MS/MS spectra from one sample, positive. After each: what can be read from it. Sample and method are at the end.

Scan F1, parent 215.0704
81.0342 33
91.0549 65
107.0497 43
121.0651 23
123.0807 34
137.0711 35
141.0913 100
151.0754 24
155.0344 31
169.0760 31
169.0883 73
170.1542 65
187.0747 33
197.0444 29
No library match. No formula scored well. Small ions: 141.0913 C8H13O2+, 137.0711 C7H9N2O+, 121.0651 C8H9O+, 107.0497 C7H7O+, 91.0549 C7H7+, 81.0342 C5H5O+. Often a marker: 91.0549 (benzyl or tropylium); isomers are possible. tR 346 s.

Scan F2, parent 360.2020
69.0707 33 C5H9+
70.0659 100 C4H8N+
71.0692 5
85.0291 12 C4H5O2+
107.0496 11 C7H7O+
127.0395 8 C6H7O3+
130.0867 20 C6H12NO2+
163.0757 6 C10H11O2+
181.0861 42 C10H13O3+
182.0901 7
274.1289 6 C12H20NO6+ (loss of C5H10O)
292.1396 38 C12H22NO7+ (loss of C5H8)
293.1430 7
360.2023 67 C17H30NO7+ precursor
Ion C17H30NO7+, likely [M+H]+ of C17H29NO7; structure open. Confidence 0.77. tR 348 s.

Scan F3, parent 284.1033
72.0453 16 C3H6NO+
73.0292 19 C3H5O2+
123.0444 23 C7H7O2+
149.0600 38 C9H9O2+
151.0394 77 C8H7O3+
167.0707 35 C9H11O3+
169.0763 74 C11H9N2+
195.0921 25 C13H11N2+ (loss of C2H3NO3)
205.0506 16
239.0556 29
240.1134 15 C14H14N3O+ (loss of CO2)
253.0860 14 C14H11N3O2+•
267.0805 40
284.1035 100 C15H14N3O3+ precursor
Ion C15H14N3O3+, likely [M+H]+ of C15H13N3O3; structure open. Confidence 0.82. tR 349 s.

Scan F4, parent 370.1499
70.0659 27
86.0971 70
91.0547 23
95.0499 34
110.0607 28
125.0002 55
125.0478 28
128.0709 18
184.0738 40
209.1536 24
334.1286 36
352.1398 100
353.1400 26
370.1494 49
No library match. No formula scored well. Neutral losses: H2O to 352.1398. Small ions: 128.0709 C6H10NO2+, 110.0607 C6H8NO+, 95.0499 C6H7O+, 91.0547 C7H7+, 86.0971 C5H12N+. Often a marker: 91.0547 (benzyl or tropylium); isomers are possible. tR 349 s.

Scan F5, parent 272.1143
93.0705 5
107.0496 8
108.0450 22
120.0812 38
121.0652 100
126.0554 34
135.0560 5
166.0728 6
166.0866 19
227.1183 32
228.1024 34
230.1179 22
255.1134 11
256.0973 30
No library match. No formula scored well. Small ions: 166.0728 C6H8N5O+, 126.0554 C6H8NO2+, 121.0652 C8H9O+, 120.0812 C8H10N+, 108.0450 C6H6NO+, 107.0496 C7H7O+, 93.0705 C7H9+. Often a marker: 120.0812 (phenylalanine immonium); isomers are possible. tR 353 s.

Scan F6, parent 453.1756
111.0446 31 C6H7O2+
121.0651 23 C8H9O+
125.0602 18 C7H9O2+
149.0599 27 C9H9O2+
153.0549 100 C8H9O3+
161.0596 21 C10H9O2+
167.0706 81 C9H11O3+
177.0549 41 C10H9O3+
191.0708 15 C11H11O3+
193.0860 38 C11H13O3+
195.0655 21 C10H11O4+
209.0815 43 C11H13O4+
227.0914 18 C11H15O5+
331.1183 33 C18H19O6+
Best ion formula, uncertain: C22H29O10+. Confidence 0.71. tR 349 s.

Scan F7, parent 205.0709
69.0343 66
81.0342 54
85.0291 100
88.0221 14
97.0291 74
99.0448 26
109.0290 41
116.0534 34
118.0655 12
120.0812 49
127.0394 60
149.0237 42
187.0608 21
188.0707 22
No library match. No formula scored well. Neutral losses: H2O to 187.0608. Small ions: 127.0394 C6H7O3+, 99.0448 C5H7O2+, 97.0291 C5H5O2+, 85.0291 C4H5O2+, 81.0342 C5H5O+. tR 354 s.

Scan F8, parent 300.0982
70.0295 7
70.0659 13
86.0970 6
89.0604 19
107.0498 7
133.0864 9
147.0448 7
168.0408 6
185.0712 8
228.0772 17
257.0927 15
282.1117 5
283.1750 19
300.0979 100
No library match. No formula scored well. Neutral losses: HNCO to 257.0927. Small ions: 168.0408 C6H6N3O3+, 133.0864 C6H13O3+, 107.0498 C7H7O+, 89.0604 C4H9O2+, 86.0970 C5H12N+, 70.0295 C3H4NO+. Often a marker: 133.0864 (polyethylene glycol unit), 89.0604 (polyethylene glycol unit), 86.0970 (leucine or isoleucine immonium); isomers are possible. tR 347 s.

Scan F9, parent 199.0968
74.0972 100
79.0550 33 C6H7+
81.0706 57 C6H9+
93.0705 32 C7H9+
100.0763 32
107.0861 37 C8H11+ (loss of C2H4O4)
109.0654 49 C7H9O+ (loss of C3H6O3)
111.0809 37 C7H11O+ (loss of C3H4O3)
135.0809 46 C9H11O+ (loss of CH2O2 + H2O)
153.0913 76 C9H13O2+ (loss of CH2O2)
155.0705 59 C8H11O3+ (loss of C2H4O)
181.0859 40 C10H13O3+ (loss of H2O)
182.1177 32
186.0766 18
Ion C10H15O4+, likely [M+H]+ of C10H14O4; structure open. Confidence 0.92. tR 348 s.

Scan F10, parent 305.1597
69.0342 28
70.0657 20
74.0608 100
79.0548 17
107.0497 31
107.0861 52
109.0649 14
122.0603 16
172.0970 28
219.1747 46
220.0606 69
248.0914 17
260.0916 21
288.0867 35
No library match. No formula scored well. Small ions: 172.0970 C8H14NO3+, 122.0603 C7H8NO+, 109.0649 C7H9O+, 107.0861 C8H11+, 79.0548 C6H7+, 74.0608 C3H8NO+, 70.0657 C4H8N+, 69.0342 C4H5O+. Often a marker: 70.0657 (proline immonium); isomers are possible. tR 353 s.

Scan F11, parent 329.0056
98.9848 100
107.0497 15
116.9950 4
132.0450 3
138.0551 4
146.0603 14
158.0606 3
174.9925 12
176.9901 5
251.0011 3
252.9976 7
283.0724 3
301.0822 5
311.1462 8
Best ion formula, uncertain: C9H19Cl3O4P+. What was isolated is the M+2 isotope of that ion. tR 348 s.

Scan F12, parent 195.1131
107.0497 11 C7H7O+ (loss of C3H8N2O)
123.0921 7 C7H11N2+ (loss of C3H4O2)
135.0919 34 C8H11N2+ (loss of C2H4O2)
136.0761 18 C8H10NO+ (loss of C2H5NO)
147.0920 20 C9H11N2+ (loss of CH4O2)
149.1076 28 C9H13N2+ (loss of CH2O2)
150.0552 11 C8H8NO2+ (loss of C2H7N)
150.0915 7 C9H12NO+ (loss of CH3NO)
159.0920 10 C10H11N2+ (loss of 2 H2O)
164.0948 8
177.1028 30 C10H13N2O+ (loss of H2O)
178.0888 8
178.1229 100
195.1134 58 C10H15N2O2+ precursor
Ion formula C10H15N2O2+; adduct and structure open. Confidence 0.98. tR 346 s.

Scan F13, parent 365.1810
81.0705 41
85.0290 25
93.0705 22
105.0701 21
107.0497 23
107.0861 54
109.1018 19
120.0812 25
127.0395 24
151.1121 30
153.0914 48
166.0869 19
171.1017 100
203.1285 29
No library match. No formula scored well. Neutral losses: C6H10O5 to 203.1285. Small ions: 166.0869 C9H12NO2+, 151.1121 C10H15O+, 127.0395 C6H7O3+, 120.0812 C8H10N+, 109.1018 C8H13+, 107.0861 C8H11+, 107.0497 C7H7O+, 105.0701 C8H9+, 93.0705 C7H9+, 85.0290 C4H5O2+, 81.0705 C6H9+. Often a marker: 120.0812 (phenylalanine immonium); isomers are possible. tR 352 s.

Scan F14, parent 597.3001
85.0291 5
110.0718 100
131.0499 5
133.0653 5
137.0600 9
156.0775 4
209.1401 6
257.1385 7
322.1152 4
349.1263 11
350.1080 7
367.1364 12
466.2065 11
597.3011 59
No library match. No formula scored well. Small ions: 110.0718 C5H8N3+, 85.0291 C4H5O2+. Often a marker: 110.0718 (histidine immonium); isomers are possible. tR 349 s.

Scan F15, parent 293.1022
69.0343 12 C4H5O+
85.0292 9 C4H5O2+
97.0288 6 C5H5O2+
107.0497 100 C7H7O+
108.0530 8
119.0496 9 C8H7O+
121.0652 6 C8H9O+
127.0393 7 C6H7O3+
147.0444 7 C9H7O2+
149.0237 12 C8H5O3+
159.0807 7 C11H11O+
187.0758 10 C12H11O2+
215.0703 15 C13H11O3+ (loss of C2H6O3)
293.1063 12 C15H17O6+ precursor
Best ion formula, uncertain: C15H17O6+. Confidence 0.84. tR 346 s.

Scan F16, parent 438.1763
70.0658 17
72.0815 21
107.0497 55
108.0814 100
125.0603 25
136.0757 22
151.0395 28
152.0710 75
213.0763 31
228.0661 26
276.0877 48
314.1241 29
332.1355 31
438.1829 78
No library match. No formula scored well. Small ions: 152.0710 C8H10NO2+, 125.0603 C7H9O2+, 108.0814 C7H10N+, 107.0497 C7H7O+, 72.0815 C4H10N+, 70.0658 C4H8N+. Often a marker: 70.0658 (proline immonium); isomers are possible. tR 346 s.

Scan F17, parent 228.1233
81.0342 76 C5H5O+
99.0447 17 C5H7O2+
103.0546 16 C8H7+
107.0497 23 C7H7O+
109.0290 40 C6H5O2+
127.0395 97 C6H7O3+
138.0919 18 C8H12NO+ (loss of C3H6O3)
158.0842 26
166.0865 25 C9H12NO2+ (loss of C2H6O2)
167.0707 54 C9H11O3+ (loss of C2H7NO)
168.0742 100
178.0584 34
210.1130 48 C11H16NO3+ (loss of H2O)
228.1235 30 C11H18NO4+ precursor
Best ion formula, uncertain: C11H18NO4+. Confidence 0.72. tR 344 s.

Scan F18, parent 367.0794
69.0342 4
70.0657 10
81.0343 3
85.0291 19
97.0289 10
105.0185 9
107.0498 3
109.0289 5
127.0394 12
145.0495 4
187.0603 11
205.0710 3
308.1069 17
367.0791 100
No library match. No formula scored well. Small ions: 127.0394 C6H7O3+, 109.0289 C6H5O2+, 107.0498 C7H7O+, 105.0185 C3H5O4+, 97.0289 C5H5O2+, 85.0291 C4H5O2+, 81.0343 C5H5O+, 70.0657 C4H8N+, 69.0342 C4H5O+. Often a marker: 70.0657 (proline immonium); isomers are possible. tR 345 s.

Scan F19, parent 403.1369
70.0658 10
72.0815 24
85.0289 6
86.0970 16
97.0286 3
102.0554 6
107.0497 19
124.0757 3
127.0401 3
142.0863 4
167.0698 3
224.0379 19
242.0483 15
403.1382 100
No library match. No formula scored well. Small ions: 107.0497 C7H7O+, 102.0554 C4H8NO2+, 97.0286 C5H5O2+, 86.0970 C5H12N+, 85.0289 C4H5O2+, 72.0815 C4H10N+, 70.0658 C4H8N+. Often a marker: 86.0970 (leucine or isoleucine immonium), 70.0658 (proline immonium); isomers are possible. tR 352 s.

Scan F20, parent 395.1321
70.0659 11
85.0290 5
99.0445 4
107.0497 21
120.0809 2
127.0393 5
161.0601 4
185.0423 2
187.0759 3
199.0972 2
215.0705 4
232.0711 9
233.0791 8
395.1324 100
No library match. No formula scored well. Neutral losses: C6H10O5 to 233.0791. Small ions: 127.0393 C6H7O3+, 120.0809 C8H10N+, 107.0497 C7H7O+, 99.0445 C5H7O2+, 85.0290 C4H5O2+. tR 355 s.

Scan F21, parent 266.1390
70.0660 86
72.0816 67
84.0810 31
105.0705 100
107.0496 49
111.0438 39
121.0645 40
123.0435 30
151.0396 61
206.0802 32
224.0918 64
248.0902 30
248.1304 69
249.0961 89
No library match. No formula scored well. Neutral losses: H2O to 248.1304, C3H6 to 224.0918. Small ions: 107.0496 C7H7O+, 105.0705 C8H9+, 84.0810 C5H10N+. Often a marker: 84.0810 (lysine or pipecolate immonium); isomers are possible. tR 350 s.

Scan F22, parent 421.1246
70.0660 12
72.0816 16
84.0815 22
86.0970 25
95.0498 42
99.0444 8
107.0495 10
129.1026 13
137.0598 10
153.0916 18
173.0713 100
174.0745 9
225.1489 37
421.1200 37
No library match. Tentative formulas, best first: C19H21N2O9+ 0.68. If right, neutral C19H20N2O9, [M+H]+. If C19H21N2O9+: main product ions: 173.0713 C10H9N2O+, 153.0916 C9H13O2+, 137.0598 C8H9O2+, 129.1026 C6H13N2O+, 107.0495 C7H7O+, 99.0444 C5H7O2+, 95.0498 C6H7O+, 86.0970 C5H12N+, 84.0815 C5H10N+, 72.0816 C4H10N+, 70.0660 C4H8N+. tR 349 s.

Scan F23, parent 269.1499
85.0291 14 C4H5O2+
95.0862 12 C7H11+
107.0497 100 C7H7O+
109.0653 55 C7H9O+
157.0113 19
164.0709 83 C9H10NO2+
164.1070 23 C10H14NO+
192.1020 48 C11H14NO2+ (loss of C2H7NO2)
206.1178 18 C12H16NO2+ (loss of CH5NO2)
209.1287 14 C11H17N2O2+ (loss of C2H4O2)
216.1022 14 C13H14NO2+ (loss of 2 H2O + NH3)
233.1158 12
234.1127 44 C13H16NO3+ (loss of H2O + NH3)
251.1286 18
Ion C13H21N2O4+, likely [M+NH4]+ of C13H17NO4; structure open. Confidence 0.86. tR 352 s.

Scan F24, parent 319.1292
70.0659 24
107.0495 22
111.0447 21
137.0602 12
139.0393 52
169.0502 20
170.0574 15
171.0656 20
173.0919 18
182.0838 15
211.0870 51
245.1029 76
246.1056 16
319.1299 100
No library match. No formula scored well. Small ions: 171.0656 C8H11O4+, 169.0502 C8H9O4+, 139.0393 C7H7O3+, 137.0602 C8H9O2+, 111.0447 C6H7O2+, 107.0495 C7H7O+. tR 346 s.

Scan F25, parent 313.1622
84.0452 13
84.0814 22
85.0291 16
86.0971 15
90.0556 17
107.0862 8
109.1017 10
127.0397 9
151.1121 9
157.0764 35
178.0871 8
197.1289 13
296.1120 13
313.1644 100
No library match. Tentative formulas, best first: C12H21N6O4+ 0.31. Small ions: 157.0764 C10H9N2+, 151.1121 C10H15O+, 109.1017 C8H13+, 107.0862 C8H11+, 90.0556 C3H8NO2+, 86.0971 C5H12N+, 85.0291 C4H5O2+, 84.0814 C5H10N+, 84.0452 C4H6NO+. Often a marker: 86.0971 (leucine or isoleucine immonium), 84.0814 (lysine or pipecolate immonium), 84.0452 (glutamate or glutamine fragment); isomers are possible. tR 353 s.

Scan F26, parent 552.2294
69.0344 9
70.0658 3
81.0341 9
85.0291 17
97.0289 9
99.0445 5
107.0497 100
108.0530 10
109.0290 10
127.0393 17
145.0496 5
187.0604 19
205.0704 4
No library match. No formula scored well. Small ions: 127.0393 C6H7O3+, 109.0290 C6H5O2+, 107.0497 C7H7O+, 99.0445 C5H7O2+, 97.0289 C5H5O2+, 85.0291 C4H5O2+, 81.0341 C5H5O+. tR 343 s.

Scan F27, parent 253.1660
81.0706 11 C6H9+
85.0291 9 C4H5O2+
109.0654 11 C7H9O+
134.0968 100 C9H12N+
135.1004 11
161.1077 25 C10H13N2+ (loss of C2H8N2O2)
162.0916 9 C10H12NO+ (loss of C2H9N3O)
179.1186 11 C10H15N2O+ (loss of C2H6N2O)
204.1139 7 C11H14N3O+ (loss of CH7NO)
208.0974 8
235.1337 11
235.1564 8 C12H19N4O+ (loss of H2O)
236.0920 10
253.1668 69 C12H21N4O2+ precursor
Tentatively Hexazinone, CN(C)c1nc(=O)n(C2CCCCC2)c(=O)n1C or a related isomer (C12H20N4O2, [M+H]+). This spectrum alone may not be enough to confirm it. Confidence 0.53. tR 348 s.
Candidates for C12H20N4O2 [M+H]+, with the chance of each: 41% Hexazinone, CN(C)c1nc(=O)n(C2CCCCC2)c(=O)n1C | 59% not listed

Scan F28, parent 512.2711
69.0343 16 C4H5O+
70.0658 44 C4H8N+
85.0291 70 C4H5O2+
91.0548 24 C7H7+
93.0704 28 C7H9+
97.0291 15 C5H5O2+
107.0496 100 C7H7O+
109.1014 45 C8H13+
127.0390 36 C6H7O3+
135.1170 43 C10H15+
137.0598 35 C8H9O2+
145.0492 15 C6H9O4+
153.1277 65 C10H17O+
347.0950 73
Best ion formula, uncertain: C22H42NO12+. Confidence 0.83. tR 351 s.

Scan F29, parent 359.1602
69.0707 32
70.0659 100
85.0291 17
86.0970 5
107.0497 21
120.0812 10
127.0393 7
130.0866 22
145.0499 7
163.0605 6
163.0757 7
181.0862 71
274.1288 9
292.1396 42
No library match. No formula scored well. Small ions: 163.0605 C6H11O5+, 145.0499 C6H9O4+, 130.0866 C6H12NO2+, 127.0393 C6H7O3+, 120.0812 C8H10N+, 107.0497 C7H7O+, 86.0970 C5H12N+, 85.0291 C4H5O2+, 70.0659 C4H8N+. Often a marker: 70.0659 (proline immonium); isomers are possible. tR 346 s.

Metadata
Species: Cyrtopodium glutiniferum
Acquired on: Q Exactive Plus
Preparation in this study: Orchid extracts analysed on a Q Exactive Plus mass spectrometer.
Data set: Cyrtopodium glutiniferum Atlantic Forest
